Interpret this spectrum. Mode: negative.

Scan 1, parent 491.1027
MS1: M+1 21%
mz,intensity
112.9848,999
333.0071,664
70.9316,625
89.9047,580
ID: Likely inorganic or metal-containing ion. RT = 0.9 min Energy setting: 57.

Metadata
Acquired on: Thermo Q Exactive HF hybrid Orbitrap
Dose: 20 µM
Run type: medium control
Medium: Brain Heart Infusion
Material: bacterial growth medium
Treatment: Mefloquinehydrochloride
Run details: sample source: bacterial growth media
Title: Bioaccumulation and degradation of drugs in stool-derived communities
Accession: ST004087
